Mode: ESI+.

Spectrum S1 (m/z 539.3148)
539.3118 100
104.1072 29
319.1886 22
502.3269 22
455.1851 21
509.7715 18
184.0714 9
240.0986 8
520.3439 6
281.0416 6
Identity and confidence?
Low-mass fragments fit 104.1072 C5H14NO+. Commonly read as 104.1072 (choline), though other structures fit. No formula scored well. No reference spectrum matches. Eluted at 7.8 min.

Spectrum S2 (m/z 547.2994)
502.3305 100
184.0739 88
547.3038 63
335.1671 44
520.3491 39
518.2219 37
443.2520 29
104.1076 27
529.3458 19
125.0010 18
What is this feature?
Low-mass fragments fit 104.1076 C5H14NO+. Commonly read as 104.1076 (choline), though other structures fit. No formula scored well. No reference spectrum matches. Eluted at 7.8 min.

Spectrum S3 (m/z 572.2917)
184.0736 100 C5H15NO4P+
554.3461 47
185.0767 35
104.1077 28 C5H14NO+
387.2873 25
186.0778 20
125.0006 8 C2H6O4P+
105.1108 8
86.0982 6 C5H12N+
313.2530 4
What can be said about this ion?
Likely formula C28H46NO9P ([M+H]+, ion C28H47NO9P+). (p = 0.86). Eluted at 7.8 min.

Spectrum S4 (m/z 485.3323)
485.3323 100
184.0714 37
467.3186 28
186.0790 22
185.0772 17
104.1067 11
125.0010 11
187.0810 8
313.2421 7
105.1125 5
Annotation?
Low-mass fragments fit 104.1067 C5H14NO+. Commonly read as 104.1067 (choline), though other structures fit. No formula scored well. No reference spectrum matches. Eluted at 7.8 min.

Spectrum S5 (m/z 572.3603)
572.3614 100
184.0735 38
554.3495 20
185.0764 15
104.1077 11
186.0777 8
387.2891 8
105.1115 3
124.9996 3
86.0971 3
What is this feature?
Probably LPC 22:5, C30H52NO7P, as [M+H]+. The selected precursor is its M+2 isotope peak. (p = 0.74). Eluted at 7.9 min.

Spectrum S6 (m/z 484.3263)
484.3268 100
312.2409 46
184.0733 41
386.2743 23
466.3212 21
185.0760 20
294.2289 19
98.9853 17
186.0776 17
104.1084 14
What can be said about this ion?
Precursor loses H2O to 466.3212. Low-mass fragments fit 104.1084 C5H14NO+. Commonly read as 104.1084 (choline), though other structures fit. No formula scored well. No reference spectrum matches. Eluted at 7.9 min.

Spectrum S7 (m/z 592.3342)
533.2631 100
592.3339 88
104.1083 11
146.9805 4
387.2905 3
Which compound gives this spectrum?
Precursor loses C3H9N to 533.2631. Low-mass fragments fit 104.1083 C5H14NO+. Tentative formulas, best first: C28H50NO12+ (score 0.09, explains 76%). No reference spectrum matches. Eluted at 7.9 min.

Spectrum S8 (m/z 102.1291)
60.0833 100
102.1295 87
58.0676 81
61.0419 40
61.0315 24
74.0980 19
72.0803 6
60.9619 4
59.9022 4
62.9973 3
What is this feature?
Precursor loses C2H4 to 74.0980, C3H6 to 60.0833. Low-mass fragments fit 74.0980 C4H12N+, 72.0803 C4H10N+. No formula scored well. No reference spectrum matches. Eluted at 7.9 min.

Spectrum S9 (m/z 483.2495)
311.2370 100
483.2515 69 precursor
385.2744 48 C25H37O3+ (loss of H3PO4)
293.2258 46
98.9859 25 H4O4P+
171.1172 25 C13H15+
131.0853 24 C10H11+
185.1322 19 C14H17+
145.1012 19 C11H13+
213.1645 18 C16H21+
Which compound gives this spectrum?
Tentative composition C25H40O7P+. A better scan would help confirm this. (p = 0.85). Eluted at 7.9 min.

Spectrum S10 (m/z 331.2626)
331.2629 100 precursor
91.0557 61 C7H7+
131.0858 51 C10H11+
105.0707 50 C8H9+
119.0859 43 C9H11+
133.1017 33 C10H13+ (loss of C12H22O2)
145.1008 31 C11H13+ (loss of C11H22O2)
117.0700 21 C9H9+
67.0566 20
79.0563 17
Best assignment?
Likely formula C22H34O2 ([M+H]+, ion C22H35O2+). (p = 0.80). Eluted at 7.9 min.

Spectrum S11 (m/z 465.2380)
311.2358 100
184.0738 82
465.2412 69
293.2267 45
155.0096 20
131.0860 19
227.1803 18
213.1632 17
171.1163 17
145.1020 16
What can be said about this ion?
Low-mass fragments fit 145.1020 C11H13+, 131.0860 C10H11+. No formula scored well. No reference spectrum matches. Eluted at 7.9 min.

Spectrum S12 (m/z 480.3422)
480.3436 100 precursor
104.1078 23 C5H14NO+
184.0740 11 C5H15NO4P+
339.2794 10
125.0003 4 C2H6O4P+
86.0983 4
338.2797 2
462.2930 2
462.2737 2
337.2732 2 C21H37O3+ (loss of C3H14NO3P)
Which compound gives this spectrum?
Likely formula C24H50NO6P ([M+H]+, ion C24H51NO6P+). (p = 0.93). Eluted at 7.9 min.

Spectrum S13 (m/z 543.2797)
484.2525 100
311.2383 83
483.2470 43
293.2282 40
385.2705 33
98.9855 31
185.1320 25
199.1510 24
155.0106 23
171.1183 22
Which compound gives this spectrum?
Low-mass fragments fit 171.1183 C13H15+. No formula scored well. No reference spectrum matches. Eluted at 7.9 min.

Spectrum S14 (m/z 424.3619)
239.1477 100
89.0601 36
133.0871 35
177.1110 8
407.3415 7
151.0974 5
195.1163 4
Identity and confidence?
Composition C22H50NO6+; not identified further. Eluted at 8.0 min.

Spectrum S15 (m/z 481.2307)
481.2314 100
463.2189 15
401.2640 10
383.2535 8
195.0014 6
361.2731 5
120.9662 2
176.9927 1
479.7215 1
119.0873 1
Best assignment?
Composition C23H39NaO7P+; not identified further. Another ion of the same compound would help confirm this. Eluted at 8.0 min.

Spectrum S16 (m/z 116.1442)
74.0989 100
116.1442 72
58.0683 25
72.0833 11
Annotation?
Tentative composition C7H18N+. Much of the strong signal is not assigned to this ion. Eluted at 8.0 min.

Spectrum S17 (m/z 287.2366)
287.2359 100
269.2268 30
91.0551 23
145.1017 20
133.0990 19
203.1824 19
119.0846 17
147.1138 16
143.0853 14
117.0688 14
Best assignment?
Composition C20H31O+; not identified further. Eluted at 8.0 min.

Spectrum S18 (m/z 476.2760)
287.2380 100 C20H31O+ (loss of C3H12NO6P)
269.2275 72 C20H29+
361.2746 53
203.1793 34 C15H23+
98.9853 27 H4O4P+
171.1169 21 C13H15+
133.1022 21 C10H13+
189.1635 20 C14H21+
119.0859 19 C9H11+
173.0202 18
Identity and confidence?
Tentative composition C23H43NO7P+. Another ion of the same compound would help confirm this. (p = 0.80). Eluted at 8.0 min.

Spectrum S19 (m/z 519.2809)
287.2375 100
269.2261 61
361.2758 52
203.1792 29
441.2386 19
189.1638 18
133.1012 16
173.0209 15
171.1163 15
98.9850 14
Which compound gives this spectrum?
Precursor loses C6H6 to 441.2386. No formula scored well. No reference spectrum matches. Eluted at 8.0 min.

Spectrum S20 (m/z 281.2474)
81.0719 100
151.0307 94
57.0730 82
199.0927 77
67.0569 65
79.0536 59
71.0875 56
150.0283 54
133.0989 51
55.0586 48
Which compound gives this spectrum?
Composition C18H33O2+; not identified further. Much of the strong signal is not assigned to this ion. Eluted at 8.0 min.

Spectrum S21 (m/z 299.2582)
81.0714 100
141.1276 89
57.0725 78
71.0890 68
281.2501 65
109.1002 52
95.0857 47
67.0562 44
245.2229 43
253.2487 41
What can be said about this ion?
Composition C18H35O3+; not identified further. A better scan would help confirm this. Eluted at 8.0 min.

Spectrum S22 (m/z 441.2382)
287.2376 100 C20H31O+ (loss of C3H7O5P)
269.2244 61
441.2431 47 precursor
155.0110 32 C3H8O5P+
133.1015 17 C10H13+
119.0857 17 C9H11+
171.1165 16 C13H15+
189.1633 16 C14H21+
131.0861 15 C10H11+
203.1798 15 C15H23+
Best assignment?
A weak lead: LPA 20:4, C23H39O7P, [M+H-H2O]+. Another ion of the same compound would help confirm this. (p = 0.52). Eluted at 8.0 min.

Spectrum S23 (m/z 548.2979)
184.0734 100 C5H15NO4P+
363.2902 71 C23H39O3+ (loss of C3H8NO6P)
530.3501 53
185.0768 39
104.1077 30 C5H14NO+
186.0787 22
546.3600 17
289.2527 11 C20H33O+
124.9998 9 C2H6O4P+
105.1110 9
Identity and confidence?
A weak lead: LPS 20:3, C26H46NO9P, [M+H]+. (p = 0.61). Eluted at 8.0 min.

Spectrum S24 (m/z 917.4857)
287.2357 100
441.2407 66 C23H38O6P+
361.2744 56 C23H37O3+
269.2255 52 C20H29+
459.2503 45
899.4937 20 C46H77O13P2+ (loss of H2O)
203.1786 16
917.4810 14
173.0192 12
189.1613 11
Identity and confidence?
Tentative composition C46H79O14P2+. Class: Glycerophospholipids. (p = 0.89). Eluted at 8.0 min.

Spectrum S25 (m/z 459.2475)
287.2382 100 C20H31O+ (loss of C3H9O6P)
269.2270 63 C20H29+ (loss of C3H11O7P)
361.2719 40
203.1790 26 C15H23+
189.1634 24 C14H21+
459.2526 24 precursor
98.9850 20 H4O4P+
133.1017 19 C10H13+
171.1161 17
119.0857 14 C9H11+
Annotation?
A weak lead: LPA 20:4, C23H39O7P, [M+H]+. (p = 0.64). Eluted at 8.0 min.

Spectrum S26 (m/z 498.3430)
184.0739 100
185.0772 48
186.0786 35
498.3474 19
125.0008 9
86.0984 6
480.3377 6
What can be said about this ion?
Tentative composition C24H51NO7P+. The selected precursor is its M+2 isotope peak. (p = 0.68). Eluted at 8.0 min.

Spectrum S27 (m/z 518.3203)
459.2492 100 C21H41NaO7P+ (loss of C3H9N)
518.3221 85 precursor
313.2755 58 C19H37O3+
146.9826 36 C2H5NaO4P+
86.0985 5
Identity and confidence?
A weak lead: LPC 16:0, C24H50NO7P, [M+Na]+. (p = 0.64). Eluted at 8.0 min.

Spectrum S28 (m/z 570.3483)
184.0739 100 C5H15NO4P+
552.3447 36 C30H51NO6P+ (loss of H2O)
104.1082 25 C5H14NO+
125.0004 8 C2H6O4P+
86.0980 5 C5H12N+
What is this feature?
Probably LPC 22:5, C30H52NO7P, as [M+H]+. A better scan would help confirm this. (p = 0.75). Eluted at 8.0 min.

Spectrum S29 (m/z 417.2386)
155.0114 100 C3H8O5P+
263.2375 83 C18H31O+ (loss of C3H7O5P)
245.2276 37 C18H29+ (loss of C3H9O6P)
98.9857 30 H4O4P+
81.0720 21
95.0870 20 C7H11+
67.0569 14
109.1020 11 C8H13+
133.1018 10 C10H13+
121.1030 9 C9H13+
What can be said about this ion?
Tentative composition C21H38O6P+. (p = 0.64). Eluted at 8.1 min.
Possible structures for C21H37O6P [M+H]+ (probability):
  CPA(18:2(9Z,12Z)/0:0), CCCCCC=CCC=CCCCCCCCC(=O)OCC1COP(=O)(O)O1 0.43
  none of these 0.57

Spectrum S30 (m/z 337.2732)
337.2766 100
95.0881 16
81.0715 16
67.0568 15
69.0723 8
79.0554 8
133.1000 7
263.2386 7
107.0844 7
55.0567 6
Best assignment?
Tentative composition C21H37O3+. The call may need more than this one scan. Eluted at 8.1 min.

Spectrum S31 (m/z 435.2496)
337.2738 100 C21H37O3+ (loss of H3PO4)
263.2375 59 C18H31O+ (loss of C3H9O6P)
155.0104 50 C3H8O5P+
245.2252 26
98.9858 22 H4O4P+
95.0872 15 C7H11+
81.0717 14
173.0212 10 C3H10O6P+
67.0565 8
109.1021 8 C8H13+
Identity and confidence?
A weak lead: LPA 18:2, C21H39O7P, [M+H]+. (p = 0.57). Eluted at 8.1 min.

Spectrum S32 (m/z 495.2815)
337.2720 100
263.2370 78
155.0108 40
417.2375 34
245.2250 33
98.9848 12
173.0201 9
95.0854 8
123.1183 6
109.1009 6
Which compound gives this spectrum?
Precursor loses C6H6 to 417.2375. Low-mass fragments fit 123.1183 C9H15+. No formula scored well. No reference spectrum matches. Eluted at 8.1 min.

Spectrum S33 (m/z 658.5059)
658.5070 100 precursor
459.2797 54 C20H43O11+ (loss of C13H29N)
133.0861 17 C6H13O3+
177.1104 10
89.0613 9 C4H9O2+
415.2562 3 C18H39O10+
221.1397 3 C10H21O5+
641.4685 2
309.1877 2
353.2247 2
Best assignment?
Likely formula C33H68O11 ([M+NH4]+, ion C33H72NO11+). (p = 0.87). Eluted at 8.1 min.
Possible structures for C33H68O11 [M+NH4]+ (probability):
  CCCCCCCCCCCC(C)OCCOCCOCCOCCOCCOCCOCCOCCOCCOCCO 0.13
  C13-Alcohol-10-ethoxylate, CCCCCCCCCCCCCOCCOCCOCCOCCOCCOCCOCCOCCOCCOCCO 0.11
  none of these 0.76

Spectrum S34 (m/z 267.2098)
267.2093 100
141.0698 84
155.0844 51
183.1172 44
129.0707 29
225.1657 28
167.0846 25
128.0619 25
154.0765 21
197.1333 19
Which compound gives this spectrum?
Precursor loses C3H6 to 225.1657. Low-mass fragments fit 129.0707 C10H9+. No formula scored well. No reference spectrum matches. Eluted at 8.1 min.

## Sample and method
Source: Homo sapiens
Mass spectrometer: Q-Tof Premier
Study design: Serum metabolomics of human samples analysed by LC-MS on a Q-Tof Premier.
Method: Q-Tof Premier
Material: serum
Study: serum metabolomics
